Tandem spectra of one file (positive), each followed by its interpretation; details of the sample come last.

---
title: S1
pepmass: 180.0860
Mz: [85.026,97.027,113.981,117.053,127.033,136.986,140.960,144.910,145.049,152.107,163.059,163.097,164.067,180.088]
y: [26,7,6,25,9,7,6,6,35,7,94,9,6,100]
ion: [null,"C5H5O2+ (loss of CH9NO3)",null,null,null,null,null,null,"C6H9O4+ (loss of H2O + NH3)",null,"C6H11O5+ (loss of NH3)",null,null,"C6H14NO5+ precursor"]
Call: Best ion formula, uncertain: C6H14NO5+. This scan alone may not settle the call. Estimated probability 0.89. tR 632 s.

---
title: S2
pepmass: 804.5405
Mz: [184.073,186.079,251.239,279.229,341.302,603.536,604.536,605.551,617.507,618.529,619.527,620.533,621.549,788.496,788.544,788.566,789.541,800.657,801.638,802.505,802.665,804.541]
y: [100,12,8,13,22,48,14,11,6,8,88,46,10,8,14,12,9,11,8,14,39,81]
ion: ["C5H15NO4P+",null,null,"C18H31O2+","C21H41O3+","C39H71O4+","C35H75NO4P+","C39H73O4+ (loss of C3H6NO7P)",null,"C35H72NO7+ (loss of C7H7O4P)","C39H71O5+ (loss of C3H8NO6P)","C35H75NO5P+ (loss of C7H4O6)","C39H73O5+ (loss of C3H6NO6P)",null,null,null,null,null,null,null,null,"C42H79NO11P+ precursor"]
Call: Likely the lipid PS 36:2;O (C42H78NO11P, [M+H]+). Estimated probability 0.87. tR 632 s.

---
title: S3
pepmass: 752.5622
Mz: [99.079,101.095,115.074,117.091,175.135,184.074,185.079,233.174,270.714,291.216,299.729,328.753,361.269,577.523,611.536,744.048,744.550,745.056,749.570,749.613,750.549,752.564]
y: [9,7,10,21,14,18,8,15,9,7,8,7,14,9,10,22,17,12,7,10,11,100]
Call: Best ion formula, uncertain: C43H79NO7P+. This scan alone may not settle the call. tR 633 s.

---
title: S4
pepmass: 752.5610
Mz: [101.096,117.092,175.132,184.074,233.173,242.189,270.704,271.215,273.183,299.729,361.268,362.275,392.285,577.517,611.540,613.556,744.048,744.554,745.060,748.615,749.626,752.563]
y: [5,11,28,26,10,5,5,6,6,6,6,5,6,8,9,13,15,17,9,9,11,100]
ion: ["C6H13O+","C6H13O2+","C9H19O3+",null,"C12H25O4+","C17H24N+",null,null,"C18H25O2+",null,null,null,null,"C37H69O4+ (loss of C6H10NO3P)","C41H71O3+ (loss of C2H8NO4P)","C41H73O3+ (loss of C2H6NO4P)",null,null,null,null,null,"C43H79NO7P+ precursor"]
Call: Best ion formula, uncertain: C43H79NO7P+. This scan alone may not settle the call. Estimated probability 0.80. tR 634 s.

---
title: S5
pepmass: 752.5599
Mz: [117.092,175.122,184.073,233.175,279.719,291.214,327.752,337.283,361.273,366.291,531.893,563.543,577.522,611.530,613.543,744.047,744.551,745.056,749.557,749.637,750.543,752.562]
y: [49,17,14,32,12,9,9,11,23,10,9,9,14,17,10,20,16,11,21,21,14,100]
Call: The ion is C43H79NO7P+. This scan alone may not settle the call. tR 636 s.

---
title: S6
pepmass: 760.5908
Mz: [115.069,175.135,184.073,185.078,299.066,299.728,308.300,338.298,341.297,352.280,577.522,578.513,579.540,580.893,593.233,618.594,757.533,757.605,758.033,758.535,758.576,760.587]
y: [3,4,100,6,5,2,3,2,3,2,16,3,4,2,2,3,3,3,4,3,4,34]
ion: [null,null,"C5H15NO4P+",null,"C13H16O6P+",null,null,null,null,null,"C37H69O4+ (loss of C5H14NO4P)",null,null,null,null,null,null,null,null,null,null,"C42H83NO8P+ precursor"]
Call: A weak lead: PC 34:1, C42H82NO8P, [M+H]+. This scan alone may not settle the call. Estimated probability 0.67. tR 637 s.

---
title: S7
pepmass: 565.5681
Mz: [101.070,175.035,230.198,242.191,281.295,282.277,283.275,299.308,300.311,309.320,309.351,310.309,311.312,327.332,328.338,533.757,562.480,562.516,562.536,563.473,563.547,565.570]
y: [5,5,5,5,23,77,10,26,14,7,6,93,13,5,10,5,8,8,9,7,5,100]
ion: ["C4H9N2O+",null,null,null,"C18H37N2+","C18H36NO+","C17H35N2O+",null,null,null,"C22H45+","C20H40NO+",null,null,null,null,null,null,null,null,null,"C36H73N2O2+ precursor"]
Call: Tentatively N-[2-(hexadecanoylamino)ethyl]octadecanamide, CCCCCCCCCCCCCCCCCC(=O)NCCNC(=O)CCCCCCCCCCCCCCC or a related isomer (C36H72N2O2, [M+H]+). Estimated probability 0.52. tR 637 s.
Candidates for C36H72N2O2 [M+H]+, with the chance of each: N-[2-(hexadecanoylamino)ethyl]octadecanamide, CCCCCCCCCCCCCCCCCC(=O)NCCNC(=O)CCCCCCCCCCCCCCC: 40%; not listed: 60%

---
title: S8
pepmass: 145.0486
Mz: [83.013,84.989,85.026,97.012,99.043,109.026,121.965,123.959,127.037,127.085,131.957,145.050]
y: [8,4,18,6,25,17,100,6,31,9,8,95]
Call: Neutral losses: CH2O2 to 99.043. Fragments with one fitting formula: 83.013 C4H3O2+. No confident formula. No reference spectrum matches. tR 638 s.

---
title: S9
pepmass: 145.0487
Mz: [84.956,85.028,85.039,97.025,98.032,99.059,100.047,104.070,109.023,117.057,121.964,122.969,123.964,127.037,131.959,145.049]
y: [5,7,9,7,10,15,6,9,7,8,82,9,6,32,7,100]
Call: Neutral losses: H2O to 127.037. Fragments with one fitting formula: 85.039 C3H5N2O+, 85.028 C4H5O2+. No confident formula. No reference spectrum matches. tR 638 s.

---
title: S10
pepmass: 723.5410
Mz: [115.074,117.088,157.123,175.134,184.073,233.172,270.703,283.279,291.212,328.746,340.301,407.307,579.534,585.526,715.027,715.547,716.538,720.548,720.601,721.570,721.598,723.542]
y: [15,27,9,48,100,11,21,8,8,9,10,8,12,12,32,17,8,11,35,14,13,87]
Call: A weak lead: SM 36:4;O3, C41H77N2O7P, [M+H-H2O]+. tR 639 s.

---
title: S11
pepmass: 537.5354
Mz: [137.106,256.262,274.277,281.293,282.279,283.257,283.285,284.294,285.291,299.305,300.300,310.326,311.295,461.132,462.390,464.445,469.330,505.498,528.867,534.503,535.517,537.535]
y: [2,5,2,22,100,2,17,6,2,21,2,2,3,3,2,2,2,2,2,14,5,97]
ion: [null,"C16H34NO+",null,"C18H37N2+","C18H36NO+",null,null,"C18H38NO+",null,"C18H39N2O+",null,null,null,null,null,null,null,null,null,null,null,"C34H69N2O2+ precursor"]
Call: Tentatively N-[2-(hexadecanoylamino)ethyl]hexadecanamide, CCCCCCCCCCCCCCCC(=O)NCCNC(=O)CCCCCCCCCCCCCCC or a related isomer (C34H68N2O2, [M+H]+). Estimated probability 0.52. tR 640 s.
Candidates for C34H68N2O2 [M+H]+, with the chance of each: N-[2-(hexadecanoylamino)ethyl]hexadecanamide, CCCCCCCCCCCCCCCC(=O)NCCNC(=O)CCCCCCCCCCCCCCC: 40%; not listed: 60%

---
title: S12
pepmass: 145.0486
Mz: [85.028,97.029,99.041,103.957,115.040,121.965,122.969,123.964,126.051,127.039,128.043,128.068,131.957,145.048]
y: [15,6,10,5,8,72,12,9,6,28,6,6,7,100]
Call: Neutral losses: H2O to 127.039, C2H4O2 to 85.028. Fragments with one fitting formula: 85.028 C4H5O2+. No confident formula. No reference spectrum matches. tR 640 s.

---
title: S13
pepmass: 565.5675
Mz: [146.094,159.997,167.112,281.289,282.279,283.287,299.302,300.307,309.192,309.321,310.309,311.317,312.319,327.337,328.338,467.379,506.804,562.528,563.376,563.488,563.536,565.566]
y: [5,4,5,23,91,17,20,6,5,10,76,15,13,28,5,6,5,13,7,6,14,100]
ion: [null,null,null,null,"C18H36NO+",null,"C18H39N2O+",null,null,null,"C20H40NO+",null,null,"C20H43N2O+",null,null,null,null,null,null,null,"C36H73N2O2+ precursor"]
Call: Best ion formula, uncertain: C36H73N2O2+. The call may need more than this one scan. Estimated probability 0.60. tR 640 s.
Candidates for C36H72N2O2 [M+H]+, with the chance of each: N-[2-(hexadecanoylamino)ethyl]octadecanamide, CCCCCCCCCCCCCCCCCC(=O)NCCNC(=O)CCCCCCCCCCCCCCC: 8%; CCCCCCCCCCCCCCCC(=O)NCCN(CC)C(=O)CCCCCCCCCCCCCCC (in silico): 4%; not listed: 88%

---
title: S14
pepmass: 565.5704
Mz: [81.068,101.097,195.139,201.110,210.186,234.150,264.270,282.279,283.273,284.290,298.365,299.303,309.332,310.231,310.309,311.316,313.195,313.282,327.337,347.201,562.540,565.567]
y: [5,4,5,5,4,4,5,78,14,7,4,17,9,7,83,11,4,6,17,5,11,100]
ion: [null,"C6H13O+",null,null,"C13H24NO+",null,"C18H34N+","C18H36NO+","C17H35N2O+",null,null,"C18H39N2O+",null,null,"C20H40NO+",null,null,"C18H37N2O2+","C20H43N2O+",null,null,"C36H73N2O2+ precursor"]
Call: Tentatively N-[2-(hexadecanoylamino)ethyl]octadecanamide, CCCCCCCCCCCCCCCCCC(=O)NCCNC(=O)CCCCCCCCCCCCCCC or a related isomer (C36H72N2O2, [M+H]+). Estimated probability 0.52. tR 641 s.
Candidates for C36H72N2O2 [M+H]+, with the chance of each: N-[2-(hexadecanoylamino)ethyl]octadecanamide, CCCCCCCCCCCCCCCCCC(=O)NCCNC(=O)CCCCCCCCCCCCCCC: 40%; not listed: 60%

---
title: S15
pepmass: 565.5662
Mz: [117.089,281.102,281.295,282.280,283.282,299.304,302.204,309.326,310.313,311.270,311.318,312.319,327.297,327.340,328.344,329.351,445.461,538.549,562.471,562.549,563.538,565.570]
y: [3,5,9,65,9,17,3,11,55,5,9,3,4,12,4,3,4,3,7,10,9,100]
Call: Tentatively N-[2-(hexadecanoylamino)ethyl]octadecanamide, CCCCCCCCCCCCCCCCCC(=O)NCCNC(=O)CCCCCCCCCCCCCCC or a related isomer (C36H72N2O2, [M+H]+). tR 642 s.

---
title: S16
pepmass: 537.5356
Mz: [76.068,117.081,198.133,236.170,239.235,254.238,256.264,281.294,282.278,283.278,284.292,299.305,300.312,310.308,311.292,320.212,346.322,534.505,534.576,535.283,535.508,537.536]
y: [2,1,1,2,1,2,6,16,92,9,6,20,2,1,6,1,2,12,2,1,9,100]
ion: [null,null,null,null,null,null,"C16H34NO+","C18H37N2+","C18H36NO+",null,"C18H38NO+","C18H39N2O+",null,null,"C20H39O2+",null,null,null,null,null,null,"C34H69N2O2+ precursor"]
Call: Best ion formula, uncertain: C34H69N2O2+. Estimated probability 0.63. tR 643 s.
Candidates for C34H68N2O2 [M+H]+, with the chance of each: N-[2-(hexadecanoylamino)ethyl]hexadecanamide, CCCCCCCCCCCCCCCC(=O)NCCNC(=O)CCCCCCCCCCCCCCC: 38%; 2-hexyl-N-[2-(2-hexyldecanoylamino)ethyl]decanamide, CCCCCCCCC(CCCCCC)C(=O)NCCNC(=O)C(CCCCCC)CCCCCCCC: 3%; not listed: 59%

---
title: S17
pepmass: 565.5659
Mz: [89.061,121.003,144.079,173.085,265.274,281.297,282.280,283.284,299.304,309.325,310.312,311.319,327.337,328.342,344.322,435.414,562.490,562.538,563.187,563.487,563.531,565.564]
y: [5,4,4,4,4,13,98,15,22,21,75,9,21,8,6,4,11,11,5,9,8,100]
ion: [null,null,null,null,null,null,"C18H36NO+",null,"C18H39N2O+","C20H41N2+","C20H40NO+",null,"C20H43N2O+",null,null,"C29H55O2+ (loss of C7H18N2)",null,null,null,null,null,"C36H73N2O2+ precursor"]
Call: Tentatively N-[2-(hexadecanoylamino)ethyl]octadecanamide, CCCCCCCCCCCCCCCCCC(=O)NCCNC(=O)CCCCCCCCCCCCCCC or a related isomer (C36H72N2O2, [M+H]+). Estimated probability 0.52. tR 643 s.
Candidates for C36H72N2O2 [M+H]+, with the chance of each: N-[2-(hexadecanoylamino)ethyl]octadecanamide, CCCCCCCCCCCCCCCCCC(=O)NCCNC(=O)CCCCCCCCCCCCCCC: 41%; not listed: 59%

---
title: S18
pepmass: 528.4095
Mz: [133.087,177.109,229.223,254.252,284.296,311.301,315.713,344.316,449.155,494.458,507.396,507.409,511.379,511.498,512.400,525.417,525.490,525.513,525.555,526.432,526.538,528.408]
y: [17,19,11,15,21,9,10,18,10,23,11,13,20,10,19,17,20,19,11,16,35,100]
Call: Neutral losses: NH3 to 511.379. No confident formula. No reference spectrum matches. tR 648 s.

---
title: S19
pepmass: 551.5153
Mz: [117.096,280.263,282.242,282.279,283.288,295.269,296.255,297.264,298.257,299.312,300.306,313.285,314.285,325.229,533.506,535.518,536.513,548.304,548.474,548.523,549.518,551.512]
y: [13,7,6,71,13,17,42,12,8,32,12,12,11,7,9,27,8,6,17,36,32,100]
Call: Neutral losses: H2O to 533.506. No confident formula. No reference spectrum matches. tR 649 s.

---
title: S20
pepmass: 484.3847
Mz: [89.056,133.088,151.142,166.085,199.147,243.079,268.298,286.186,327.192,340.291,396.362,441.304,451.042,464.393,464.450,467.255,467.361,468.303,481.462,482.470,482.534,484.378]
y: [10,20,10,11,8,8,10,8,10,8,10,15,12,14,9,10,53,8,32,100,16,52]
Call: Neutral losses: NH3 to 467.361. No confident formula. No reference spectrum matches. tR 650 s.

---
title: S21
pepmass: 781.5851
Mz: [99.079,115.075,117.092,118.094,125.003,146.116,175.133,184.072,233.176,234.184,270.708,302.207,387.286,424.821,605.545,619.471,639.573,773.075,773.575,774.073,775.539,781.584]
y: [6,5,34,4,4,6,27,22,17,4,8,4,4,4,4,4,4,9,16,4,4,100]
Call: Fragments with one fitting formula: 117.092 C6H13O2+. No confident formula. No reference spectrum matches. tR 653 s.

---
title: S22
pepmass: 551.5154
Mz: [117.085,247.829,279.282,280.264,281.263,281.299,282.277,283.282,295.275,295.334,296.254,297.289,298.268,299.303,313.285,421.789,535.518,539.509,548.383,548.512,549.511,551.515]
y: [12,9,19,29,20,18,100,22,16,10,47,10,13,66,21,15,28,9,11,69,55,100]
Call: No confident formula. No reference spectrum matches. tR 657 s.

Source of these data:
Sample origin: Homo sapiens
Mass spectrometer: maXis
Run details: a blank or control run
Material: sputum
Clinical group: cystic fibrosis
Extract: ethyl acetate and methanol
Method: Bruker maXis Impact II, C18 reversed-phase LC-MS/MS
Title: Longitudinal CF Sputum Samples
